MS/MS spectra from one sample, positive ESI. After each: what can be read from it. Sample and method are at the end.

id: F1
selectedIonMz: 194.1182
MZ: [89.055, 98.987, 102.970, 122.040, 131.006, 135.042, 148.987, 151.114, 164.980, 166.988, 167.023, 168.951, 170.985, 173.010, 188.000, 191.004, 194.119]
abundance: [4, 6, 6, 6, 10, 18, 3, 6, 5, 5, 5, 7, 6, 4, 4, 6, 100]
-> Best ion formula, uncertain: C11H16NO2+. A better scan would help confirm this. It comes off at 242 s.

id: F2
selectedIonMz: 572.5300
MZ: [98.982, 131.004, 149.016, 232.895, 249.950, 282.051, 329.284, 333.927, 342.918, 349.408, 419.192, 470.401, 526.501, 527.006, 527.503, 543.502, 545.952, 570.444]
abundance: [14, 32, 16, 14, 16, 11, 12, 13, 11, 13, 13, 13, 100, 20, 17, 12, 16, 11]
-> Likely inorganic or metal-containing ion. It comes off at 245 s.

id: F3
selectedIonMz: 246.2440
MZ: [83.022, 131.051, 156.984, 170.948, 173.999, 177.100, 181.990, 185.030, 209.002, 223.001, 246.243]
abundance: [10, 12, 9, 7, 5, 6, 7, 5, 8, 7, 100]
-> Best ion formula, uncertain: C14H32NO2+. A better scan would help confirm this. It comes off at 256 s.

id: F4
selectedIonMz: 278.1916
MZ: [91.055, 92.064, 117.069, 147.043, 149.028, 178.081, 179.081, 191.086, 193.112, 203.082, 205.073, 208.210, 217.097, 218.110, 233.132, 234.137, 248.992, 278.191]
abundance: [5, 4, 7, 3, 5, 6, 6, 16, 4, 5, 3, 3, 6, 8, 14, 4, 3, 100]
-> The ion is C20H24N+. It comes off at 260 s.

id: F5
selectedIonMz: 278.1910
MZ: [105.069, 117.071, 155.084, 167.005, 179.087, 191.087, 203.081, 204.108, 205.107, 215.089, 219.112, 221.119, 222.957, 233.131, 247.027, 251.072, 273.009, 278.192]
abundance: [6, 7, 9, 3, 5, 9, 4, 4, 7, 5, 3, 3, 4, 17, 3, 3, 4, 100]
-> The ion is C20H24N+. It comes off at 261 s.

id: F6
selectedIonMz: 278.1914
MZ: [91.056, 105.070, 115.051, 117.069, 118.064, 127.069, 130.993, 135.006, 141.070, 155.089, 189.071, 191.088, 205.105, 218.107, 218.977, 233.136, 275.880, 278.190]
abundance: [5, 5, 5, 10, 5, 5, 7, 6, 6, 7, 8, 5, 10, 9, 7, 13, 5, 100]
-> The ion is C20H24N+. It comes off at 262 s.

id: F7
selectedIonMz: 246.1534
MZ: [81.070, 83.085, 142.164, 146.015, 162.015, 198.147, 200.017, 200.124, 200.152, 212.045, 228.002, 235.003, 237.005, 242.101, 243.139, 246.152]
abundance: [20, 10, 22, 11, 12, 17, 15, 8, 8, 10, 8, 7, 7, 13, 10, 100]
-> The ion is C12H24NO2S+. A better scan would help confirm this. It comes off at 266 s.

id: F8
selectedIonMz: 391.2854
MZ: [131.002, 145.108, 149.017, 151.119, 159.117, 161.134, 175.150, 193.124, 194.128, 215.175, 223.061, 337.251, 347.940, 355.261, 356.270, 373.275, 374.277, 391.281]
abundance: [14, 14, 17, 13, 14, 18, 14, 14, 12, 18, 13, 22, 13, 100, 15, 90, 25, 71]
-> Losses from the precursor: H2O to 373.275. Small ions: 159.117 C12H15+, 145.108 C5H13N4O+. It comes off at 294 s.

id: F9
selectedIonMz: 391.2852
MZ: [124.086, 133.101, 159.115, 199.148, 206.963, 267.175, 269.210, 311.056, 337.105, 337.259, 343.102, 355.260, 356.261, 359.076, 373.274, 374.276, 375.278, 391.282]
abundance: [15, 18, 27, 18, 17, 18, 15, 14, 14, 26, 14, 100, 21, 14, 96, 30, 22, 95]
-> Losses from the precursor: H2O to 373.274. The ion is C24H39O4+. It comes off at 295 s.

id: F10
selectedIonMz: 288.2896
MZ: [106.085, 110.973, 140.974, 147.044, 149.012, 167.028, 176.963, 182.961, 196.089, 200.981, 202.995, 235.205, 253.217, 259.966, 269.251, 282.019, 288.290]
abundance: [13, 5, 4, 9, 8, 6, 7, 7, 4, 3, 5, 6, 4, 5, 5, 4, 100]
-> The ion is C17H38NO2+. A better scan would help confirm this. It comes off at 321 s.

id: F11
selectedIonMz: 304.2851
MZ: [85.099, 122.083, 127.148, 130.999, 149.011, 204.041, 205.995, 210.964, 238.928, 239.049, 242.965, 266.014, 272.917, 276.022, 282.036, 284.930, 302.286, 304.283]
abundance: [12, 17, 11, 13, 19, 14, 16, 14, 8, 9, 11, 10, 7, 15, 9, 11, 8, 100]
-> Best ion formula, uncertain: C17H38NO3+. A better scan would help confirm this. It comes off at 333 s.

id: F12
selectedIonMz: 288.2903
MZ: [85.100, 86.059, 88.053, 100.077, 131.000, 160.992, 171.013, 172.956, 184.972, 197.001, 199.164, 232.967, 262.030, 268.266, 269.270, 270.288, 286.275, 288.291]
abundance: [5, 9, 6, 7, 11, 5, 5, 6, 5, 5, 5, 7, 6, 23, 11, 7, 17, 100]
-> Best ion formula, uncertain: C17H38NO2+. It comes off at 342 s.

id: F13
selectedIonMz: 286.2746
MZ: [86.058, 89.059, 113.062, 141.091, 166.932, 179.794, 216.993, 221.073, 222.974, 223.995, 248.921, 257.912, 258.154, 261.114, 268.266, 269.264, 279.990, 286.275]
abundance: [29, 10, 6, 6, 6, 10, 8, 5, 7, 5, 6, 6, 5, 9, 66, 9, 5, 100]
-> Best ion formula, uncertain: C17H36NO2+. It comes off at 343 s.

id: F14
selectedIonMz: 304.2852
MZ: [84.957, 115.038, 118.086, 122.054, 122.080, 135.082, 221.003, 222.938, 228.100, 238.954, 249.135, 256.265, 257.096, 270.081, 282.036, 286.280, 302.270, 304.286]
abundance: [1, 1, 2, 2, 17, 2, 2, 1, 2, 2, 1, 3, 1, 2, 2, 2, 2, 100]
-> Best ion formula, uncertain: C17H38NO3+. It comes off at 344 s.

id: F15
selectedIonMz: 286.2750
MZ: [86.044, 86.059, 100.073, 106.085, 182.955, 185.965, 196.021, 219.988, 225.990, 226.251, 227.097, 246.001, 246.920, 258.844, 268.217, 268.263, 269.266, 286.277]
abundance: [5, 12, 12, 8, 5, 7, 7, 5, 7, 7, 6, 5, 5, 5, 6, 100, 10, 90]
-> Losses from the precursor: H2O to 268.263. Candidate ion formulas, none certain: C17H36NO2+ 0.26. It comes off at 344 s.

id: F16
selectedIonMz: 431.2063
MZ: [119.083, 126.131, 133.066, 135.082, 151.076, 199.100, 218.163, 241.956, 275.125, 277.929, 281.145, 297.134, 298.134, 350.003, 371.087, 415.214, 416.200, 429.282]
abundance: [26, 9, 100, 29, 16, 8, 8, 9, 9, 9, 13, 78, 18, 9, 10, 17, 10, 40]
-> Best ion formula, uncertain: C24H31O7+. It comes off at 344 s.

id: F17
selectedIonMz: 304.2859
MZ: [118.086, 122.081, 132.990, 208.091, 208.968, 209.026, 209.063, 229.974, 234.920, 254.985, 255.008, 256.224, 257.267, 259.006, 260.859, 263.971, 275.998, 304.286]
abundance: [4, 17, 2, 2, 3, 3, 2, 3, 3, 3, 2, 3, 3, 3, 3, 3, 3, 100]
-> Best ion formula, uncertain: C17H38NO3+. A better scan would help confirm this. It comes off at 345 s.

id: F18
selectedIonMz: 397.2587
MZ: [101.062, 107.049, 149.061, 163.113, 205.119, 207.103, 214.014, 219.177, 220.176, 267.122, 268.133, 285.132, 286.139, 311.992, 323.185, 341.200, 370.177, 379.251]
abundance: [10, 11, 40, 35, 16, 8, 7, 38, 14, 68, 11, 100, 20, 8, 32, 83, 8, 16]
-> Likely CC(C)(C)c1cc(CCC(=O)OCC(CO)(CO)CO)cc(C(C)(C)C)c1O (C22H36O6, [M+H]+). A better scan would help confirm this. It comes off at 346 s.
Possible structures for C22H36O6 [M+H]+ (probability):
- 72% CC(C)(C)c1cc(CCC(=O)OCC(CO)(CO)CO)cc(C(C)(C)C)c1O
- 28% something else

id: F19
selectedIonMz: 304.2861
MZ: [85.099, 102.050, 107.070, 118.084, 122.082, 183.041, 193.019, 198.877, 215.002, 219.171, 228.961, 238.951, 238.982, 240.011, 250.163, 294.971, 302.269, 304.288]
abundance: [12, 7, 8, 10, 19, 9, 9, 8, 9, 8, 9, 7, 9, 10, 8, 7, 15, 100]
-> Small ions: 122.082 C4H12NO3+, 107.070 C4H11O3+. It comes off at 347 s.

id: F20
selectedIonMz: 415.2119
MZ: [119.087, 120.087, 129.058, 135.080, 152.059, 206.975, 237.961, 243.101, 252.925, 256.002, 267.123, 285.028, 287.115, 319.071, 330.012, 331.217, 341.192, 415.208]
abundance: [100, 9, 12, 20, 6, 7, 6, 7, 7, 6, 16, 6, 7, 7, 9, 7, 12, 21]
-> The ion is C24H31O6+. Some main peaks are unassigned, so the spectrum may be mixed. It comes off at 348 s.

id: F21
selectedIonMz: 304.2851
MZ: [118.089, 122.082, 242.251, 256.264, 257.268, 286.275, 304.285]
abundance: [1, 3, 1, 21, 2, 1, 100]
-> Tentatively N,N-bis(2-hydroxyethyl)tridecan-1-amine oxide, CCCCCCCCCCCCC[N+]([O-])(CCO)CCO or a related isomer (C17H37NO3, [M+H]+). It comes off at 353 s.
Possible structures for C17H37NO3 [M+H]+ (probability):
- 40% N,N-bis(2-hydroxyethyl)tridecan-1-amine oxide, CCCCCCCCCCCCC[N+]([O-])(CCO)CCO
- 60% something else

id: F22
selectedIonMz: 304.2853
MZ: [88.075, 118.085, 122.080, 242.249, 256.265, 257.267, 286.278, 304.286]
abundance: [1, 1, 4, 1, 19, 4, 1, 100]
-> Tentatively N,N-bis(2-hydroxyethyl)tridecan-1-amine oxide, CCCCCCCCCCCCC[N+]([O-])(CCO)CCO or a related isomer (C17H37NO3, [M+H]+). It comes off at 354 s.
Possible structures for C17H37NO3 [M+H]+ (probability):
- 40% N,N-bis(2-hydroxyethyl)tridecan-1-amine oxide, CCCCCCCCCCCCC[N+]([O-])(CCO)CCO
- 60% something else

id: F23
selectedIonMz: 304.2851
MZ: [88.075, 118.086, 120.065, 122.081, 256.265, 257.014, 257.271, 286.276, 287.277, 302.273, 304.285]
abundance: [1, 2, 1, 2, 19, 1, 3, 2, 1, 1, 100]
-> Best ion formula, uncertain: C17H38NO3+. A better scan would help confirm this. It comes off at 355 s.

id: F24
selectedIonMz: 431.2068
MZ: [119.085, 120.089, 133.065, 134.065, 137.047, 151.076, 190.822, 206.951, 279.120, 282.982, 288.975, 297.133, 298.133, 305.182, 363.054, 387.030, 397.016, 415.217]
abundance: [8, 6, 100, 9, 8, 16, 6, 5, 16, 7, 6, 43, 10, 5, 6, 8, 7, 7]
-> Best ion formula, uncertain: C24H31O7+. It comes off at 357 s.

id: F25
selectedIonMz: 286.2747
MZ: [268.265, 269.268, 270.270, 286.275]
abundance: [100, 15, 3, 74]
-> Losses from the precursor: H2O to 268.265. The ion is C17H36NO2+. A better scan would help confirm this. It comes off at 357 s.

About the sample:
Sample origin: Mus musculus
MS platform: maXis
Run details: treatment: control with PIC; material: small intestine
Study: CalTech murine model autism study
Tags: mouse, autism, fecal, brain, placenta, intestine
